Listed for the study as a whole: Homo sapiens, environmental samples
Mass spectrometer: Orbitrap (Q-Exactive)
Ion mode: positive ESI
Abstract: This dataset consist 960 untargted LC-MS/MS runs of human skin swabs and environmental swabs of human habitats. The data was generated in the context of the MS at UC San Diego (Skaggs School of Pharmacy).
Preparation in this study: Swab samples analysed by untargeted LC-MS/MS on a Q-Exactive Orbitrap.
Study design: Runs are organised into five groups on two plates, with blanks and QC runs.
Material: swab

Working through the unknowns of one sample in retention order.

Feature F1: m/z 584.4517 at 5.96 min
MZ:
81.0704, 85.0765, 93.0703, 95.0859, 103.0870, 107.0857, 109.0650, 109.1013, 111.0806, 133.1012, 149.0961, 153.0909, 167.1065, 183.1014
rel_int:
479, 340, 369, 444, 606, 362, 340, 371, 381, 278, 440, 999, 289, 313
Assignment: Ion C33H62NO7+, likely [M+NH4]+ of C33H58O7; structure open. Confidence 0.85.
Fragment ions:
- 81.0704 = C6H9+
- 93.0703 = C7H9+
- 95.0859 = C7H11+
- 107.0857 = C8H11+
- 109.0650 = C7H9O+
- 109.1013 = C8H13+
- 111.0806 = C7H11O+
- 167.1065 = C10H15O2+
- 183.1014 = C10H15O3+

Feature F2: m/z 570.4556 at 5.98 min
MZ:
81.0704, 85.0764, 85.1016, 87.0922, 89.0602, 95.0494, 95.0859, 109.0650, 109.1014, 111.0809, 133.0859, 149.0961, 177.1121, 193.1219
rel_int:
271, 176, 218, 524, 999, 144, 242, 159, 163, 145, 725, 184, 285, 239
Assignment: Tentative composition C29H64NO9+. A better scan would help confirm this. Confidence 0.71.
Fragment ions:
- 81.0704 = C6H9+
- 85.1016 = C6H13+
- 89.0602 = C4H9O2+
- 95.0494 = C6H7O+
- 95.0859 = C7H11+
- 109.0650 = C7H9O+
- 109.1014 = C8H13+
- 111.0809 = C7H11O+
- 177.1121 = C8H17O4+
- 193.1219 = C12H17O2+

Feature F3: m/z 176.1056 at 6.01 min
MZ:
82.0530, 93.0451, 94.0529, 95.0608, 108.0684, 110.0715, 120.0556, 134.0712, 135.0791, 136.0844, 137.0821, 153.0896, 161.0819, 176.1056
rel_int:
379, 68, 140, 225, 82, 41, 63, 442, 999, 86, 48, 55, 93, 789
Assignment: Fragments with one fitting formula: 134.0712 C7H8N3+, 120.0556 C6H6N3+.

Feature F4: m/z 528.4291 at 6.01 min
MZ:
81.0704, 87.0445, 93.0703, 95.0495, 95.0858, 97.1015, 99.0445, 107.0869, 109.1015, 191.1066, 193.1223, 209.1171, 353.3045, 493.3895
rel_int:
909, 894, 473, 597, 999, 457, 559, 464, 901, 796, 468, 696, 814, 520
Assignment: Fragments with one fitting formula: 109.1015 C8H13+, 99.0445 C5H7O2+, 97.1015 C7H13+, 95.0858 C7H11+, 95.0495 C6H7O+, 93.0703 C7H9+, 87.0445 C4H7O2+, 81.0704 C6H9+.

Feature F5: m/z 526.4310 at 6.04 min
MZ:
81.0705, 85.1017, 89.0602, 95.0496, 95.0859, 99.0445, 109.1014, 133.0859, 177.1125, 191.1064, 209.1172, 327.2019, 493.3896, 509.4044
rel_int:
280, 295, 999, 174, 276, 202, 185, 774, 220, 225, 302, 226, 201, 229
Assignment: Ion C27H60NO8+, likely [M+NH4]+ of C27H56O8; structure open. Likely class: Organooxygen compounds. Confidence 0.77.
Fragment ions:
- 81.0705 = C6H9+
- 85.1017 = C6H13+
- 95.0496 = C6H7O+
- 95.0859 = C7H11+
- 99.0445 = C5H7O2+
- 109.1014 = C8H13+
- 191.1064 = C12H15O2+
- 209.1172 = C12H17O3+
- 327.2019 = C14H31O8+
- 509.4044 = C27H57O8+ loss of NH3
Structure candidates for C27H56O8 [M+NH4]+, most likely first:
- CCCCCCCCCCCCCOCCOCCOCCOCCOCCOCCOCCO (0.17)
- CC(C)CCCCCCCCCCOCCOCCOCCOCCOCCOCCOCCO (0.05)
- not listed (0.78)

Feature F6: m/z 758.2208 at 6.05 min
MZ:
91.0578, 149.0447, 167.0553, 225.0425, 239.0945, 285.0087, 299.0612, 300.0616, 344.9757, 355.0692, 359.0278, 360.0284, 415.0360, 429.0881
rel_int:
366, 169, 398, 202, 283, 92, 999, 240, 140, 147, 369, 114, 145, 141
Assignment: Reads as siloxane background ion. Confidence 0.95.

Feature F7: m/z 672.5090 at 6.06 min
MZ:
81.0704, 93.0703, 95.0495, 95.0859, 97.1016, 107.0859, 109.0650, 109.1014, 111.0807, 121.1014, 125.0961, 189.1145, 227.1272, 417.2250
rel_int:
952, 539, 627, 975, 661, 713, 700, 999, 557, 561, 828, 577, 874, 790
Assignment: Ranked ion formulas (unconfirmed): C41H71NO4P+ (90% of fragment height). Fragments with one fitting formula: 111.0807 C7H11O+, 109.1014 C8H13+, 109.0650 C7H9O+, 107.0859 C8H11+, 97.1016 C7H13+, 95.0859 C7H11+, 95.0495 C6H7O+, 93.0703 C7H9+, 81.0704 C6H9+.

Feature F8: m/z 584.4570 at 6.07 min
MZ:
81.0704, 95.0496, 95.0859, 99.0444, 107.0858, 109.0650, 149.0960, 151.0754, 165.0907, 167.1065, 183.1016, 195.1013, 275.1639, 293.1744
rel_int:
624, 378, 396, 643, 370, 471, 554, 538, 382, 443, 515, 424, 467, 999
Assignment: Fragments with one fitting formula: 109.0650 C7H9O+, 107.0858 C8H11+, 99.0444 C5H7O2+, 95.0859 C7H11+, 95.0496 C6H7O+, 81.0704 C6H9+.

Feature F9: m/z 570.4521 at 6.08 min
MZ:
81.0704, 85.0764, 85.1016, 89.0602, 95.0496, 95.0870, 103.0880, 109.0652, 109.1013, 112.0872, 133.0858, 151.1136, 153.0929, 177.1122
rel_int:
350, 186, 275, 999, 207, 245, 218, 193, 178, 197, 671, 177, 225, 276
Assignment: Fragments with one fitting formula: 109.1013 C8H13+, 109.0652 C7H9O+, 95.0496 C6H7O+, 89.0602 C4H9O2+, 85.1016 C6H13+, 85.0764 C4H9N2+, 81.0704 C6H9+.

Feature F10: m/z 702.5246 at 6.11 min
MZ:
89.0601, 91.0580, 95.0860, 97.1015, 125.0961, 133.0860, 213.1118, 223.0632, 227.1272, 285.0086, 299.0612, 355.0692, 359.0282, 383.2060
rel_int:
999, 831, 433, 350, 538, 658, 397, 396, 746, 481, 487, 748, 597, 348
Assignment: Fragments with one fitting formula: 97.1015 C7H13+, 95.0860 C7H11+, 89.0601 C4H9O2+.

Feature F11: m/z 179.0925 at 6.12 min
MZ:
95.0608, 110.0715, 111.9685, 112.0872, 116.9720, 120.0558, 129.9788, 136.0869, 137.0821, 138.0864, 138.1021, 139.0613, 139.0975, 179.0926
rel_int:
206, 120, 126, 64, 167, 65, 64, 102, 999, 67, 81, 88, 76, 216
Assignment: Ion C8H11N4O+, likely [M+H]+ of C8H10N4O; structure open. Confidence 0.83.
Fragment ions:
- 95.0608 = C5H7N2+ loss of C3H4N2O
- 110.0715 = C5H8N3+ loss of C3H3NO
- 112.0872 = C5H10N3+ loss of C3HNO
- 120.0558 = C6H6N3+ loss of C2H5NO
- 136.0869 = C7H10N3+ loss of HNCO
- 137.0821 = C6H9N4+ loss of C2H2O
- 139.0613 = C5H7N4O+ loss of C3H4
- 179.0926 = precursor

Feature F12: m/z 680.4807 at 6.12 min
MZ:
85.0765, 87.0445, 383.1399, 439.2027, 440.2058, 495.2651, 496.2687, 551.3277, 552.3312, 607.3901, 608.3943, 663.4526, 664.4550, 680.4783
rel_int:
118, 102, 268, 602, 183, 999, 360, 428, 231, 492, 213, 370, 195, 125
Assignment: [M+NH4]+ of C42H63O4P, probably Tris(2,4-di-tert-butylphenyl)phosphate, CC(C)(C)c1ccc(OP(=O)(Oc2ccc(C(C)(C)C)cc2C(C)(C)C)Oc2ccc(C(C)(C)C)cc2C(C)(C)C)c(C(C)(C)C)c1. Likely class: Organic phosphoric acids and derivatives. Confidence 0.83.
Fragment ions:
- 383.1399 = C22H24O4P+
- 439.2027 = C26H32O4P+
- 495.2651 = C30H40O4P+
- 551.3277 = C34H48O4P+
- 607.3901 = C38H56O4P+ loss of C4H11N
- 663.4526 = C42H64O4P+ loss of NH3
- 680.4783 = precursor
Structure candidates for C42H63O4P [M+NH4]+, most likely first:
- Tris(2,4-di-tert-butylphenyl)phosphate, CC(C)(C)c1ccc(OP(=O)(Oc2ccc(C(C)(C)C)cc2C(C)(C)C)Oc2ccc(C(C)(C)C)cc2C(C)(C)C)c(C(C)(C)C)c1 (0.83)
- not listed (0.17)

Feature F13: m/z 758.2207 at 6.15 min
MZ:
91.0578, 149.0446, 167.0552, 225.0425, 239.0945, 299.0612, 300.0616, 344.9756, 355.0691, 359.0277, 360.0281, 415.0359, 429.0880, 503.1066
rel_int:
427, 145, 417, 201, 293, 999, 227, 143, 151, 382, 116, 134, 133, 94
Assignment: Reads as siloxane background ion. Confidence 0.95.

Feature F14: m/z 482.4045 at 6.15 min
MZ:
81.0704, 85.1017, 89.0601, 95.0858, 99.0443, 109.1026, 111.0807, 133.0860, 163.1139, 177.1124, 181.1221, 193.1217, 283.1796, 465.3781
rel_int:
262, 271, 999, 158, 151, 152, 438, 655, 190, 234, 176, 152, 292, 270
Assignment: Ion C25H56NO7+, likely [M+NH4]+ of C25H52O7; structure open. A better scan would help confirm this. Confidence 0.93.
Fragment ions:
- 81.0704 = C6H9+
- 85.1017 = C6H13+
- 95.0858 = C7H11+
- 99.0443 = C5H7O2+
- 111.0807 = C7H11O+
- 181.1221 = C11H17O2+
- 193.1217 = C12H17O2+
- 465.3781 = C25H53O7+ loss of NH3
Structure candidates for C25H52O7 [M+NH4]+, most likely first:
- CCCCCCCCCCCCCOCCOCCOCCOCCOCCOCCO (0.30)
- CC(C)CCCCCCCCCCOCCOCCOCCOCCOCCOCCO (0.11)
- not listed (0.59)

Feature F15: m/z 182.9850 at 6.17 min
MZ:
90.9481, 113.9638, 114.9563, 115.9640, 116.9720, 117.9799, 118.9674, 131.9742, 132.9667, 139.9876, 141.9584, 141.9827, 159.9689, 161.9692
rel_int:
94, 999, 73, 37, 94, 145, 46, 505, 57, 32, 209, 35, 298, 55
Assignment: Reads as inorganic or metal-containing ion. Confidence 0.80.

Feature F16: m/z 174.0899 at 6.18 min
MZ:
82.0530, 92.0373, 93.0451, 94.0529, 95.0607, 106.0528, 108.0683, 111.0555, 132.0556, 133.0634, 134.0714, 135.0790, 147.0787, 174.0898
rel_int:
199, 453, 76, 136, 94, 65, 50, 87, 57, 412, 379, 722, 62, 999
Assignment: Fragments with one fitting formula: 132.0556 C7H6N3+, 95.0607 C5H7N2+.

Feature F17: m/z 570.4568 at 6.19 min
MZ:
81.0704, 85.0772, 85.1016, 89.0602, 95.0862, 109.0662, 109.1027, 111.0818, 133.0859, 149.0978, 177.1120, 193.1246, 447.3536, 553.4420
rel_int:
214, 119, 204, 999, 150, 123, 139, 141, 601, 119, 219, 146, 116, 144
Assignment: Tentative composition C29H64NO9+. Confidence 0.58.
Fragment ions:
- 81.0704 = C6H9+
- 85.1016 = C6H13+
- 89.0602 = C4H9O2+
- 95.0862 = C7H11+
- 177.1120 = C8H17O4+

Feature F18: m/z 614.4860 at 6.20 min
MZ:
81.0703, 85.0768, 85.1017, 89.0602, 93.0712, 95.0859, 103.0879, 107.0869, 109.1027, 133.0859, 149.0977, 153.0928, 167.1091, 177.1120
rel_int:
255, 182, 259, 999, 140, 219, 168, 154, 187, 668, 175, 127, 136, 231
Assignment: Ion C31H68NO10+, likely [M+NH4]+ of C31H64O10; structure open. A better scan would help confirm this. Confidence 0.83.
Fragment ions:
- 81.0703 = C6H9+
- 85.1017 = C6H13+
- 89.0602 = C4H9O2+
- 95.0859 = C7H11+
- 177.1120 = C8H17O4+
Structure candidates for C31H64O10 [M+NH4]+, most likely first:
- CCCCCCCCCCCCCOCCOCCOCCOCCOCCOCCOCCOCCOCCO (0.34)
- CC(C)CCCCCCCCCCOCCOCCOCCOCCOCCOCCOCCOCCOCCO (0.09)
- not listed (0.57)

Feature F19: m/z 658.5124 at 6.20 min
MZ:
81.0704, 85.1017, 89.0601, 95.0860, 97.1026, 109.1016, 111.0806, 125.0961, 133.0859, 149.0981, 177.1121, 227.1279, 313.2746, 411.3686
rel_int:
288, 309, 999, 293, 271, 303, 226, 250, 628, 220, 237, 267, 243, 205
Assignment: Tentatively C13-Alcohol-10-ethoxylate, CCCCCCCCCCCCCOCCOCCOCCOCCOCCOCCOCCOCCOCCOCCO or a related isomer (C33H68O11, [M+NH4]+). A better scan would help confirm this. Confidence 0.50.
Fragment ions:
- 81.0704 = C6H9+
- 85.1017 = C6H13+
- 89.0601 = C4H9O2+
- 95.0860 = C7H11+
- 109.1016 = C8H13+
- 111.0806 = C7H11O+
- 177.1121 = C8H17O4+
- 227.1279 = C12H19O4+
- 313.2746 = C19H37O3+
Structure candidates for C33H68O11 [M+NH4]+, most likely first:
- C13-Alcohol-10-ethoxylate, CCCCCCCCCCCCCOCCOCCOCCOCCOCCOCCOCCOCCOCCOCCO (0.29)
- CC(C)CCCCCCCCCCOCCOCCOCCOCCOCCOCCOCCOCCOCCOCCO (0.03)
- not listed (0.68)

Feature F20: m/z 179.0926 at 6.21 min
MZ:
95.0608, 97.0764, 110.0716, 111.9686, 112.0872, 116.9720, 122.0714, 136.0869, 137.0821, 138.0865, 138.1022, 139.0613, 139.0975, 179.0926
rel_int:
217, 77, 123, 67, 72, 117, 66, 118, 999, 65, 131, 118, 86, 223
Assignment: Ion C8H11N4O+, likely [M+H]+ of C8H10N4O; structure open. Confidence 0.84.
Fragment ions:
- 95.0608 = C5H7N2+ loss of C3H4N2O
- 97.0764 = C5H9N2+ loss of C3H2N2O
- 110.0716 = C5H8N3+ loss of C3H3NO
- 112.0872 = C5H10N3+ loss of C3HNO
- 122.0714 = C6H8N3+ loss of C2H3NO
- 136.0869 = C7H10N3+ loss of HNCO
- 137.0821 = C6H9N4+ loss of C2H2O
- 139.0613 = C5H7N4O+ loss of C3H4
- 179.0926 = precursor

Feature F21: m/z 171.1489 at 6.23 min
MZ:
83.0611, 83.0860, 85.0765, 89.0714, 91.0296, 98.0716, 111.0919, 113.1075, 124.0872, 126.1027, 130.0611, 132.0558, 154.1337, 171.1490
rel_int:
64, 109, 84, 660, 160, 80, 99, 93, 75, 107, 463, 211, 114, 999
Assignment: Tentative composition C9H19N2O+. This spectrum alone may not be enough to confirm it.

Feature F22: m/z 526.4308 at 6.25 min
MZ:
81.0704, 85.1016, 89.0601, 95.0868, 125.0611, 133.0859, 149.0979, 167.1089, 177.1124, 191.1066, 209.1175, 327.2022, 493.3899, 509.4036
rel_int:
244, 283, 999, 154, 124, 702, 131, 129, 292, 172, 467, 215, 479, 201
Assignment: Ion C27H60NO8+, likely [M+NH4]+ of C27H56O8; structure open. Confidence 0.79.
Fragment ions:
- 81.0704 = C6H9+
- 85.1016 = C6H13+
- 191.1066 = C12H15O2+
- 209.1175 = C12H17O3+
- 327.2022 = C14H31O8+
- 509.4036 = C27H57O8+ loss of NH3
Structure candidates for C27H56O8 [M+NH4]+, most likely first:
- CCCCCCCCCCCCCOCCOCCOCCOCCOCCOCCOCCO (0.17)
- CC(C)CCCCCCCCCCOCCOCCOCCOCCOCCOCCOCCO (0.05)
- not listed (0.78)

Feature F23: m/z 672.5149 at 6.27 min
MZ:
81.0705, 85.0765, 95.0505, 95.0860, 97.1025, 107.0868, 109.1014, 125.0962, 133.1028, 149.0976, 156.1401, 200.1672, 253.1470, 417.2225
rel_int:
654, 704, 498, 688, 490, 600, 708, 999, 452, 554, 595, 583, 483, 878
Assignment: Fragments with one fitting formula: 109.1014 C8H13+, 95.0860 C7H11+, 85.0765 C4H9N2+, 81.0705 C6H9+.

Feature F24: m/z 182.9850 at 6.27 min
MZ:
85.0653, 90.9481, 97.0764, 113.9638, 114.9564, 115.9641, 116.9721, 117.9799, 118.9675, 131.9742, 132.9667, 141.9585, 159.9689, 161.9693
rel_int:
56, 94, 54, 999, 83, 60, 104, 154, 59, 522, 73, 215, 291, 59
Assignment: Reads as inorganic or metal-containing ion. Confidence 0.80.

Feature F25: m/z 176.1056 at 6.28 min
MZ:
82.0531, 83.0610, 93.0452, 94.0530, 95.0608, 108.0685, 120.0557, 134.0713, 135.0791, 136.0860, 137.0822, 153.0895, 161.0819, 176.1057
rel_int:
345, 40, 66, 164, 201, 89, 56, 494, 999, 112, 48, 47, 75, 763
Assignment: Fragments with one fitting formula: 134.0713 C7H8N3+.

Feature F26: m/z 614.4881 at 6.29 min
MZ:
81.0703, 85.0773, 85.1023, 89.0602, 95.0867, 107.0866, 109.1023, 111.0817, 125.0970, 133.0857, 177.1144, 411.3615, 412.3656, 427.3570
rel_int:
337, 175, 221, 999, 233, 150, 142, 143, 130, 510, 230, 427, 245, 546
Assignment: Fragments with one fitting formula: 89.0602 C4H9O2+, 81.0703 C6H9+.

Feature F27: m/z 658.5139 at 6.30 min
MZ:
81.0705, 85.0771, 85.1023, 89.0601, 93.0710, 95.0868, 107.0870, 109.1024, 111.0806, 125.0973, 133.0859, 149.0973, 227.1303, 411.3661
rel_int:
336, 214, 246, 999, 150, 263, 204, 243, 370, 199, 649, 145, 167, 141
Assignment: Fragments with one fitting formula: 111.0806 C7H11O+, 89.0601 C4H9O2+, 81.0705 C6H9+.

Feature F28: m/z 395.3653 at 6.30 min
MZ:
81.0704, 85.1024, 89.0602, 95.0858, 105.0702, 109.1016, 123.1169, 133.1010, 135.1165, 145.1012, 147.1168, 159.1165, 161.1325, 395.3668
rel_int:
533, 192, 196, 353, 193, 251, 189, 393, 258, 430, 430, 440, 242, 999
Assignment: Ion C29H47+, likely [M+H-2H2O]+ of C29H50O2; structure open. Confidence 0.84.
Fragment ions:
- 81.0704 = C6H9+
- 95.0858 = C7H11+
- 105.0702 = C8H9+
- 109.1016 = C8H13+
- 123.1169 = C9H15+
- 135.1165 = C10H15+
- 145.1012 = C11H13+
- 147.1168 = C11H15+
- 159.1165 = C12H15+
- 161.1325 = C12H17+
- 395.3668 = precursor

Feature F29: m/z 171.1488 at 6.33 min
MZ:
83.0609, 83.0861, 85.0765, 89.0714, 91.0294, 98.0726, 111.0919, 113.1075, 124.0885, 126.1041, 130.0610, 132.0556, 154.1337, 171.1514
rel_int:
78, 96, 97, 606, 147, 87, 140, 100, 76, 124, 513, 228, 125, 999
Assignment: Fragments with one fitting formula: 113.1075 C6H13N2+, 111.0919 C6H11N2+, 89.0714 C3H9N2O+, 85.0765 C4H9N2+, 83.0861 C6H11+, 83.0609 C4H7N2+.
